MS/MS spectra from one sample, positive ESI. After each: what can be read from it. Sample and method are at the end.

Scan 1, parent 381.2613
381.261, 100% "precursor";
266.995, 1%;
173.078, 5% "C6H14NaO4+";
171.063, 25% "C6H12NaO4+";
127.037, 1% "C4H8NaO3+";
80.948, 2%;
69.070, 1% "C5H9+"
Ion C20H38NaO5+, likely [M+Na]+ of C20H38O5; structure open. Another ion of the same compound would help confirm this. Retention 396 s.

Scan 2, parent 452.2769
312.261, 10%;
311.258, 100% "C19H35O3+";
280.263, 5% "C18H34NO+";
259.181, 4%;
233.129, 4%;
157.134, 5%;
120.081, 33% "C8H10N+";
72.081, 12% "C4H10N+";
69.070, 6% "C5H9+";
62.060, 30% "C2H8NO+"
Tentatively the lipid LPE 16:1 (C21H42NO7P, [M+H]+). Retention 396 s.

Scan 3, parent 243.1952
243.195, 100% "precursor";
109.101, 35% "C8H13+";
95.085, 68% "C7H11+";
85.101, 21% "C6H13+";
81.070, 40% "C6H9+";
71.086, 24% "C5H11+";
69.070, 21% "C5H9+";
62.060, 32%;
57.070, 46% "C4H9+";
57.034, 31% "C3H5O+"
Tentatively the lipid MG 11:0 (C14H28O4, [M+H-H2O]+). Retention 396 s.

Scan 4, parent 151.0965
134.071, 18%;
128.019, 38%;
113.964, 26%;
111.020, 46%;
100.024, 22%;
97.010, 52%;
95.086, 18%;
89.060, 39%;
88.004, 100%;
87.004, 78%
Ion formula C6H15O4+; adduct and structure open. Some main peaks are unassigned, so the spectrum may be mixed. Retention 396 s.

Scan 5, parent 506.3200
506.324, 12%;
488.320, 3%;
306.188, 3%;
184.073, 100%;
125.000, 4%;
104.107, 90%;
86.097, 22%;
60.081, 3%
Small ions: 104.107 C5H14NO+, 86.097 C5H12N+. Possible markers: 104.107 (choline). Formula: undetermined. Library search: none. Retention 397 s.

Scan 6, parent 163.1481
163.148, 100% "precursor";
121.101, 54% "C9H13+";
118.035, 20%;
107.086, 43% "C8H11+";
100.024, 58%;
95.086, 32% "C7H11+";
93.070, 27% "C7H9+";
82.014, 12%;
81.070, 35% "C6H9+";
79.054, 18% "C6H7+"
Ion formula C12H19+; adduct and structure open. Retention 397 s.

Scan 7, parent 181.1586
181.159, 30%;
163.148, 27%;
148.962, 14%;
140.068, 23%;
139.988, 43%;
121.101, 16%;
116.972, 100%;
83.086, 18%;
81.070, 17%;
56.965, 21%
Ion formula C12H21O+; adduct and structure open. Some main peaks are unassigned, so the spectrum may be mixed. Retention 398 s.

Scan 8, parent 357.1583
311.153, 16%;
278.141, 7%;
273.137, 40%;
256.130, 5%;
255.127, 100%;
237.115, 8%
Neutral losses: CH2O2 to 311.153. Ranked ion formulas (unconfirmed): C15H25N4O4S+ (score 0.10, explains 89%). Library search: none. Retention 399 s.

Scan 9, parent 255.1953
255.195, 100% "precursor";
121.101, 38% "C9H13+";
107.086, 27% "C8H11+";
97.101, 39% "C7H13+";
95.086, 38% "C7H11+";
83.086, 58% "C6H11+";
81.070, 48% "C6H9+";
69.070, 41% "C5H9+";
57.034, 32% "C3H5O+";
55.055, 29% "C4H7+"
Tentatively 14-methoxy-14-oxotetradecanoic acid, COC(=O)CCCCCCCCCCCCC(=O)O or a related isomer (C15H28O4, [M+H-H2O]+). Retention 399 s.
Structure candidates for C15H28O4 [M+H-H2O]+, most likely first: 14-methoxy-14-oxotetradecanoic acid, COC(=O)CCCCCCCCCCCCC(=O)O 37%; something else 63%

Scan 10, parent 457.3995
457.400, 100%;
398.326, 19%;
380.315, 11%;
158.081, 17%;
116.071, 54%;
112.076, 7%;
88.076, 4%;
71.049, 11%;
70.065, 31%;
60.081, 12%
Neutral losses: C3H9N to 398.326. Ranked ion formulas (unconfirmed): C26H53N2O4+ (score 0.76, explains 85%). Top candidate: [M+H]+ of C26H52N2O4. If C26H53N2O4+: fragment formulas: 398.326 C23H44NO4+, 380.315 C23H42NO3+, 158.081 C7H12NO3+, 116.071 C5H10NO2+, 112.076 C6H10NO+, 88.076 C4H10NO+, 71.049 C4H7O+, 70.065 C4H8N+, 60.081 C3H10N+. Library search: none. Retention 400 s.

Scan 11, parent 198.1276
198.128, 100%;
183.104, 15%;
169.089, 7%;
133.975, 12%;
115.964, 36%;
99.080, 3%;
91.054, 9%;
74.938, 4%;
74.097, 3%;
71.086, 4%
Ion C14H16N+, likely [M+H]+ of C14H15N; structure open. Retention 400 s.

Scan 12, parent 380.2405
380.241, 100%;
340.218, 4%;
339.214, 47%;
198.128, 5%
Ranked ion formulas (unconfirmed): C25H34NS+ (score 0.27, explains 66%). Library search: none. Retention 403 s.

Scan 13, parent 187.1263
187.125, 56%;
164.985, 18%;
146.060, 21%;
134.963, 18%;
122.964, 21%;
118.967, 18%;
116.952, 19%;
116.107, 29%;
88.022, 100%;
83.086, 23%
Ion formula probably C9H19N2S+. The call may need more than this one scan. Retention 404 s.

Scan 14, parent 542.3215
542.321, 14% "precursor";
483.249, 30% "C23H41NaO7P+";
359.256, 6% "C21H36NaO3+";
337.274, 27% "C21H37O3+";
146.982, 100% "C2H5NaO4P+";
95.086, 11% "C7H11+";
86.096, 35% "C5H12N+";
81.070, 9% "C6H9+";
69.070, 7% "C5H9+";
67.054, 7% "C5H7+"
Probably LPC 18:2, C26H50NO7P, as [M+Na]+. Retention 406 s.

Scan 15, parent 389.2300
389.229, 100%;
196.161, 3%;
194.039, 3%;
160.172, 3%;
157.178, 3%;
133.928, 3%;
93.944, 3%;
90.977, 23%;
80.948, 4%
Ion formula probably C21H34NaO5+. Another ion of the same compound would help confirm this. Retention 406 s.

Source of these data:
Species: Escherichia coli
Mass spectrometer: Q Exactive
Preparation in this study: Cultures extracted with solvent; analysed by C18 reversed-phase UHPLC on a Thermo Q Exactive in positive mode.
Method: C18 RP-UHPLC positive, Q Exactive
Dataset: cheese cultures - Jan 2018
